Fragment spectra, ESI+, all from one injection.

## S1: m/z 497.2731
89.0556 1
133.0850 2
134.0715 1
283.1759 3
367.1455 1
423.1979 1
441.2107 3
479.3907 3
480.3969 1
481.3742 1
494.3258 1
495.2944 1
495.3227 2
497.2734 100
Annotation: Ion formula C24H42NaO9+; adduct and structure open. Another ion of the same compound would help confirm this. tR 5.0 min.

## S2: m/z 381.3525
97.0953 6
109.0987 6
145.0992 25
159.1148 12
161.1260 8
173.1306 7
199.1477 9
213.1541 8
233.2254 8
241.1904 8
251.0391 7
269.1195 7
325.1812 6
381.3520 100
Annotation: Tentative composition C28H45+. This scan alone may not settle the call. tR 5.1 min.

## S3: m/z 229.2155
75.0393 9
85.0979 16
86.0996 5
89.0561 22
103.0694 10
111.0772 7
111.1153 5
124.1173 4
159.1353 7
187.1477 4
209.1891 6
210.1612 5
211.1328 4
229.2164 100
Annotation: Ion formula C14H29O2+; adduct and structure open. This scan alone may not settle the call. tR 5.1 min.

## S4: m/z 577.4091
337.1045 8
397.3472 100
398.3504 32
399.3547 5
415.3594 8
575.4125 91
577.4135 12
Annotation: Tentative composition C34H57O7+. This scan alone may not settle the call. tR 5.1 min.

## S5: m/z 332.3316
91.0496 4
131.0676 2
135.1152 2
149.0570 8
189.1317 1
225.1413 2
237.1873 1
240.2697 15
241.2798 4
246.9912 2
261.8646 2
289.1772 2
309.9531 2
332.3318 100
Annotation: [M]+ of C23H42N: Benzyl-dimethyl-tetradecylammonium, CCCCCCCCCCCCCC[N+](C)(C)Cc1ccccc1, or an isomer much like it. tR 5.1 min.

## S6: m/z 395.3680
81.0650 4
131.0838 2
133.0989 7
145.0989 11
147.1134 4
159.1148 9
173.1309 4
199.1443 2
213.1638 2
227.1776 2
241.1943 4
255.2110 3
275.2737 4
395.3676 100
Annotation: Tentative composition C29H47+. Class: Steroids and steroid derivatives. Estimated probability 0.88. tR 5.1 min.
Peak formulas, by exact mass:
- 395.3676 C29H47+ precursor
- 275.2737 C20H35+
- 255.2110 C19H27+
- 241.1943 C18H25+
- 227.1776 C17H23+
- 213.1638 C16H21+
- 173.1309 C13H17+
- 159.1148 C12H15+
- 145.0989 C11H13+
- 133.0989 C10H13+
- 131.0838 C10H11+
Candidates, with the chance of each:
- Ikshusterol, CCC(CCC(C)C1CCC2C3C(O)C=C4CC(O)CCC4(C)C3CCC12C)C(C)C as [M+H-2H2O]+: 0.19
- Stigmast-4-ene-3,6-diol, CCC(CCC(C)C1CCC2C3CC(O)C4=CC(O)CCC4(C)C3CCC12C)C(C)C as [M+H-2H2O]+: 0.04
- CCC(CCC(C)C1CCC2C3C=CC4=CC=CCC4(C)C3CCC12C)C(C)C as [M+H]+: 0.04
- not listed: 0.73

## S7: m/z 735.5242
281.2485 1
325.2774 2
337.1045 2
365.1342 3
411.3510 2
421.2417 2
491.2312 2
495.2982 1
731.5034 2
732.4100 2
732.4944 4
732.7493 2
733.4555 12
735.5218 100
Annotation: Tentative composition C37H76NaO12+. Another ion of the same compound would help confirm this. tR 5.1 min.

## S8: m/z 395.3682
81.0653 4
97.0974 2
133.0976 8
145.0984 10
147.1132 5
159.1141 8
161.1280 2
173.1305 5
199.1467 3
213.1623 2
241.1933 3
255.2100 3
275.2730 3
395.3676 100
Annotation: Tentative composition C29H47+. This scan alone may not settle the call. tR 5.2 min.

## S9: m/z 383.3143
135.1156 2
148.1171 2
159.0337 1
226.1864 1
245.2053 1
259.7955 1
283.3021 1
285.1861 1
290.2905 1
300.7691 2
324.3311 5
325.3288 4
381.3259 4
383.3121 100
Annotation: Tentative composition C23H43O4+. This scan alone may not settle the call. tR 5.2 min.

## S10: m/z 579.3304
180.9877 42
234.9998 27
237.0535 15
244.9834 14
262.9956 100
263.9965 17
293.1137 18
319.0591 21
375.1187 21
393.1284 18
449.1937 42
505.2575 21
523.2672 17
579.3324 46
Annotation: C28H52O10P+; most likely C28H51O10P as [M+H]+. No structure assigned. Another ion of the same compound would help confirm this. Estimated probability 0.75. tR 5.3 min.
Peak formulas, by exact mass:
- 579.3324 C28H52O10P+ precursor
- 523.2672 C24H44O10P+
- 505.2575 C24H42O9P+
- 449.1937 C20H34O9P+
- 393.1284 C16H26O9P+
- 244.9834 C8H6O7P+
- 180.9877 C4H6O6P+

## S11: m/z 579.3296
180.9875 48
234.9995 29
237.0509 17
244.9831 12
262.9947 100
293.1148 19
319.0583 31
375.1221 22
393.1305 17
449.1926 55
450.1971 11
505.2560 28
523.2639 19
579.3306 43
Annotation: Tentative composition C28H52O10P+. Estimated probability 0.67. tR 5.3 min.
Peak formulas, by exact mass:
- 579.3306 C28H52O10P+ precursor
- 523.2639 C24H44O10P+
- 505.2560 C24H42O9P+
- 449.1926 C20H34O9P+
- 393.1305 C16H26O9P+
- 244.9831 C8H6O7P+
- 237.0509 C8H14O6P+
- 180.9875 C4H6O6P+

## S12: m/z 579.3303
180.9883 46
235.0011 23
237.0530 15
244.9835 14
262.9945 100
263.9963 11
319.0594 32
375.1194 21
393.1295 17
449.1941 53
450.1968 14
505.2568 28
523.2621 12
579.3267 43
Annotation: Tentative composition C28H52O10P+. Estimated probability 0.67. tR 5.3 min.
Peak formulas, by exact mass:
- 579.3267 C28H52O10P+ precursor
- 523.2621 C24H44O10P+
- 505.2568 C24H42O9P+
- 449.1941 C20H34O9P+
- 393.1295 C16H26O9P+
- 244.9835 C8H6O7P+
- 180.9883 C4H6O6P+

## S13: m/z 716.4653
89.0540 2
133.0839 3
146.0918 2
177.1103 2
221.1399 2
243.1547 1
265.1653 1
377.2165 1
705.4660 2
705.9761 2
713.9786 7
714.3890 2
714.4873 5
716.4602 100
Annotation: Tentative composition C34H70NO12S+. This scan alone may not settle the call. tR 5.4 min.

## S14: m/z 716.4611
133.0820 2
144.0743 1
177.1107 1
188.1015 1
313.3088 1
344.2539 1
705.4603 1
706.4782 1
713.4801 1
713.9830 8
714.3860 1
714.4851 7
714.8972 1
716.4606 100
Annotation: Tentative composition C34H70NO12S+. This scan alone may not settle the call. tR 5.4 min.

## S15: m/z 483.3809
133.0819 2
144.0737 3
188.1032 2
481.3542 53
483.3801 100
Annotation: Tentative composition C30H52NaO3+. This scan alone may not settle the call. tR 5.5 min.

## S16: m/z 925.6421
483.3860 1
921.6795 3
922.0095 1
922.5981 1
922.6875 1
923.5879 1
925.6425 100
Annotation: Tentative composition C46H94NaO16+. Another ion of the same compound would help confirm this. tR 5.5 min.

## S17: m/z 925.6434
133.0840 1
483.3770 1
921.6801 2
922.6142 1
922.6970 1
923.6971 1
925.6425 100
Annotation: Tentative composition C46H94NaO16+. Another ion of the same compound would help confirm this. tR 5.6 min.

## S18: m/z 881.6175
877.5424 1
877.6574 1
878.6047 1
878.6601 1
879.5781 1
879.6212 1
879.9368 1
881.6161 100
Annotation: Tentative composition C44H90NaO15+. Another ion of the same compound would help confirm this. tR 5.6 min.

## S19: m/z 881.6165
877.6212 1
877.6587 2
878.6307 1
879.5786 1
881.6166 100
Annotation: Ion formula C44H90NaO15+; adduct and structure open. Another ion of the same compound would help confirm this. tR 5.6 min.

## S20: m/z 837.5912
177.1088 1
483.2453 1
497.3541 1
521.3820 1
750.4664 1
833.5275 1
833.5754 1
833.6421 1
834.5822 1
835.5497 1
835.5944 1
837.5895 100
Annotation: Tentative composition C42H86NaO14+. Another ion of the same compound would help confirm this. tR 5.6 min.

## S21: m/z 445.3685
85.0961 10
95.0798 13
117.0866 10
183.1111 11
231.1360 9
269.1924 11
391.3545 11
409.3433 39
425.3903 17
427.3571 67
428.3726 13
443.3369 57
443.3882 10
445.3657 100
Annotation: Tentative composition C29H49O3+. tR 5.6 min.

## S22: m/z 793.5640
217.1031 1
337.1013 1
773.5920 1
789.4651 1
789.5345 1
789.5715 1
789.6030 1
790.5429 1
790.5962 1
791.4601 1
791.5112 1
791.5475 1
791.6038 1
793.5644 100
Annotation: Tentative composition C40H82NaO13+. Another ion of the same compound would help confirm this. tR 5.6 min.

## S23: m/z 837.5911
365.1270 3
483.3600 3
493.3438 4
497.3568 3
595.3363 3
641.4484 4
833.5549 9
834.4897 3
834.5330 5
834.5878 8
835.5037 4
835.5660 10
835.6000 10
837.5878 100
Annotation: Tentative composition C42H86NaO14+. Another ion of the same compound would help confirm this. tR 5.6 min.

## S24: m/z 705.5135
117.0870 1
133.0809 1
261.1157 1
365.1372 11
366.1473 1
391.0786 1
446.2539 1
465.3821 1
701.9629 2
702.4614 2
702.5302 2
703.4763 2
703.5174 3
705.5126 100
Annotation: Tentative composition C36H74NaO11+. Another ion of the same compound would help confirm this. tR 5.6 min.

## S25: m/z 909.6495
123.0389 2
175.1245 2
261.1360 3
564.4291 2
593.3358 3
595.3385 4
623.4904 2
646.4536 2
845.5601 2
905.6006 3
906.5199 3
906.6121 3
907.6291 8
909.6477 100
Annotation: Tentative composition C46H94NaO15+. Another ion of the same compound would help confirm this. tR 5.6 min.

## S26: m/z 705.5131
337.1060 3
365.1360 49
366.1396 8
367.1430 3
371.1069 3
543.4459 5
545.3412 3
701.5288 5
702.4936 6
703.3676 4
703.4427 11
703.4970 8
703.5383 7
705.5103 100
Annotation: Tentative composition C36H74NaO11+. Another ion of the same compound would help confirm this. tR 5.6 min.

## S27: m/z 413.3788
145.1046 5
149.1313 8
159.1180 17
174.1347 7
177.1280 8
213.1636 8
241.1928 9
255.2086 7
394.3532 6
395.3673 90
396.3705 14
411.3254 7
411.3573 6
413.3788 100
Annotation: Tentative composition C29H49O+. Estimated probability 0.81. tR 5.7 min.
Peak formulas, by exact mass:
- 413.3788 C29H49O+ precursor
- 395.3673 C29H47+
- 255.2086 C19H27+
- 241.1928 C18H25+
- 213.1636 C16H21+
- 177.1280 C12H17O+
- 149.1313 C11H17+

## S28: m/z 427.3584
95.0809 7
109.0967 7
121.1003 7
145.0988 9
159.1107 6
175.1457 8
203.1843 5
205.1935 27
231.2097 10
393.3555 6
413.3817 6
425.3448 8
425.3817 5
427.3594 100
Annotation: Tentative composition C29H47O2+. tR 5.7 min.

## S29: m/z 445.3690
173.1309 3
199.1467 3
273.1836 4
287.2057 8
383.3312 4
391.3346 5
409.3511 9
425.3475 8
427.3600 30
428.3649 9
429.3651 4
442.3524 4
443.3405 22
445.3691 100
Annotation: Ion formula C29H49O3+; adduct and structure open. This scan alone may not settle the call. tR 5.7 min.

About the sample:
Source: Homo sapiens
Acquired on: maXis
Study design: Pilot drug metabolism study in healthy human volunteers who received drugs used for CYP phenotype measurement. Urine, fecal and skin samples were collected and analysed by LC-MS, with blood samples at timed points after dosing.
This injection: clinical group: healthy; material: skin
Project: DrugMetabolism
Accession: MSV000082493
